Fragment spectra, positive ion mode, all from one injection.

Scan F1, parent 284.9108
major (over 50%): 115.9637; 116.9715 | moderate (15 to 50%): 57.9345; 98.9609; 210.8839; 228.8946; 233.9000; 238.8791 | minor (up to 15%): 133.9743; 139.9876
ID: Likely inorganic or metal-containing ion. Confidence 0.80. RT = 18.0 min

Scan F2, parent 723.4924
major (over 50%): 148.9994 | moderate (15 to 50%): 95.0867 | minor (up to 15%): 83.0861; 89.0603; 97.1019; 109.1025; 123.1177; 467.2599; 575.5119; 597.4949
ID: Ion formula probably C39H73NaO8P+. Confidence 0.58. RT = 18.1 min.
Candidates for C39H73O8P [M+Na]+, with the chance of each: 0.10 1-palmitoyl-2-linoleoyl-glycero-3-phosphoethanol, CCCCCC=CCC=CCCCCCCCC(=O)OC(COC(=O)CCCCCCCCCCCCCCC)COP(=O)(O)OCC; 0.04 CCCCCC=CCC=CCCCCCCCC(=O)OCC(COP(=O)(O)OCC)OC(=O)CCCCCCCCCCCCCCC; 0.86 other
Peaks: m/z 83.0861 C6H11+; m/z 97.1019 C7H13+

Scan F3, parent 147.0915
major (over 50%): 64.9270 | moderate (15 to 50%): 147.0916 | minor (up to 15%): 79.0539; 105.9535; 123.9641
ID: Ion formula probably C9H11N2+. The call may need more than this one scan. Some main peaks are unassigned, so the spectrum may be mixed. RT = 18.1 min

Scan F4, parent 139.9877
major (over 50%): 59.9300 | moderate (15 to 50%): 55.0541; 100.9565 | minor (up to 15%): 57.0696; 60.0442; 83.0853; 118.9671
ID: Likely inorganic or metal-containing ion. This scan alone may not settle the call. Confidence 0.70. RT = 18.1 min

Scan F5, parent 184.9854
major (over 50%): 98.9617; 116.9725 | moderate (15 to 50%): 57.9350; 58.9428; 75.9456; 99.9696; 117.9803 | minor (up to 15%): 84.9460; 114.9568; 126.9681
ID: Likely inorganic or metal-containing ion. Confidence 0.80. RT = 18.1 min

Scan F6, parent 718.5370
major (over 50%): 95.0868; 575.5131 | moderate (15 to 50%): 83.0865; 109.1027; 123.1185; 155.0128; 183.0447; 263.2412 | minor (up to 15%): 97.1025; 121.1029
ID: Likely the lipid PE 34:1 (C39H76NO8P, [M+H]+). RT = 18.1 min

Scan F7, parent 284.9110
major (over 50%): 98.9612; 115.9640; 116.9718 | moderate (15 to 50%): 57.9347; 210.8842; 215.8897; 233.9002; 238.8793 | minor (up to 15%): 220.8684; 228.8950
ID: Likely inorganic or metal-containing ion. Confidence 0.80. RT = 18.1 min

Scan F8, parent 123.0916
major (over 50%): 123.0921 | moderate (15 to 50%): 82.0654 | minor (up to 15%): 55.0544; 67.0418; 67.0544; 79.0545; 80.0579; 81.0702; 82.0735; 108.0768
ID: Small ions: 82.0654 C5H8N+, 81.0702 C6H9+, 79.0545 C6H7+, 67.0544 C5H7+, 55.0544 C4H7+. RT = 18.2 min

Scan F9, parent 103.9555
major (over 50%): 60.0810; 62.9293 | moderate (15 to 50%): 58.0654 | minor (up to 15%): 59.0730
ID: Not annotated. RT = 18.2 min

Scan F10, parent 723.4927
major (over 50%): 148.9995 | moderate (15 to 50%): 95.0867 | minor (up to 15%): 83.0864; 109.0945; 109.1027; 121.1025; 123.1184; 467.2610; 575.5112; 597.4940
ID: Ion formula probably C39H73NaO8P+. Confidence 0.58. RT = 18.2 min.
Candidates for C39H73O8P [M+Na]+, with the chance of each: 0.10 1-palmitoyl-2-linoleoyl-glycero-3-phosphoethanol, CCCCCC=CCC=CCCCCCCCC(=O)OC(COC(=O)CCCCCCCCCCCCCCC)COP(=O)(O)OCC; 0.04 CCCCCC=CCC=CCCCCCCCC(=O)OCC(COP(=O)(O)OCC)OC(=O)CCCCCCCCCCCCCCC; 0.86 other

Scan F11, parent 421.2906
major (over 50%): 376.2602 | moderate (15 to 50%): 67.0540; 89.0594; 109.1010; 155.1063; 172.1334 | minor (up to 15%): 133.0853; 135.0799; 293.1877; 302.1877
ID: Ion formula probably C20H41N2O7+. The call may need more than this one scan. Confidence 0.55. RT = 18.2 min.
Peaks: m/z 67.0540 C5H7+; m/z 89.0594 C4H9O2+; m/z 109.1010 C8H13+; m/z 133.0853 C6H13O3+; m/z 135.0799 C9H11O+; m/z 155.1063 C9H15O2+; m/z 172.1334 C9H18NO2+

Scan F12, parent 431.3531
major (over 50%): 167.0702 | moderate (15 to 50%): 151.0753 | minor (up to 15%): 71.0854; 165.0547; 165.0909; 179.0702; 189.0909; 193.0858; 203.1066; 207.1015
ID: Ion C28H47O3+, likely [M+H]+ of C28H46O3; structure open. Confidence 0.75. RT = 18.2 min.
Candidates for C28H46O3 [M+H]+, with the chance of each: 0.25 CC(=CCC1=C(O)C(C)=C(C)C(=O)C1=O)CCCC(C)CCCC(C)CCCC(C)C; 0.19 CC1=C(C)C2=C(CCC(C)(CCCC(C)CCCC(C)CCCC(C)C)O2)C(=O)C1=O; 0.03 2-hexadecyl-2,7,8-trimethyl-3,4-dihydrochromene-5,6-dione, CCCCCCCCCCCCCCCCC1(C)CCC2=C(O1)C(C)=C(C)C(=O)C2=O; 0.53 other
Peaks: m/z 71.0854 C5H11+; m/z 151.0753 C9H11O2+; m/z 165.0547 C9H9O3+; m/z 165.0909 C10H13O2+; m/z 167.0702 C9H11O3+; m/z 179.0702 C10H11O3+; m/z 189.0909 C12H13O2+; m/z 193.0858 C11H13O3+; m/z 203.1066 C13H15O2+; m/z 207.1015 C12H15O3+

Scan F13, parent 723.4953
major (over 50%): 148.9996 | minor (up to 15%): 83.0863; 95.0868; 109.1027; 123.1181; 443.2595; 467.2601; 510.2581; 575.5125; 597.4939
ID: Ion formula probably C39H73NaO8P+. Confidence 0.58. RT = 18.3 min.
Candidates for C39H73O8P [M+Na]+, with the chance of each: 0.10 1-palmitoyl-2-linoleoyl-glycero-3-phosphoethanol, CCCCCC=CCC=CCCCCCCCC(=O)OC(COC(=O)CCCCCCCCCCCCCCC)COP(=O)(O)OCC; 0.04 CCCCCC=CCC=CCCCCCCCC(=O)OCC(COP(=O)(O)OCC)OC(=O)CCCCCCCCCCCCCCC; 0.86 other

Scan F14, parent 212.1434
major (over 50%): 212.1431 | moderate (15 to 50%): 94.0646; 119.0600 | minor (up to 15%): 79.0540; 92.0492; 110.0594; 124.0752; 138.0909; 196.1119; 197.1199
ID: Ion formula probably C15H18N+. Confidence 0.70. RT = 18.3 min.
Peaks: m/z 79.0540 C6H7+; m/z 92.0492 C6H6N+; m/z 94.0646 C6H8N+; m/z 196.1119 C14H14N+; m/z 197.1199 C14H15N+•; m/z 212.1431 C15H18N+ precursor

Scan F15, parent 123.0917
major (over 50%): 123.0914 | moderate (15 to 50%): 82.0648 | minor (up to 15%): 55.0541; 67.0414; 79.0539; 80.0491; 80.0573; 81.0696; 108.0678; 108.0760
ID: Small ions: 82.0648 C5H8N+, 81.0696 C6H9+, 80.0491 C5H6N+, 79.0539 C6H7+, 55.0541 C4H7+. RT = 18.4 min

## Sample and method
Sample origin: Piper
Acquired on: Orbitrap ID-X
Preparation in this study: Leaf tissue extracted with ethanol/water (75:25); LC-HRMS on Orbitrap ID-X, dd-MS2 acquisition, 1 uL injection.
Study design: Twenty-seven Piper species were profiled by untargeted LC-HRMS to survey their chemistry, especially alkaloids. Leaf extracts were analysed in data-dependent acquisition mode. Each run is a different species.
Extract: ethanol/water 75:25
Material: leaf
Method: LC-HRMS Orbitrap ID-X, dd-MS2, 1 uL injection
Project: Piper Plants LC-HRMS Screening
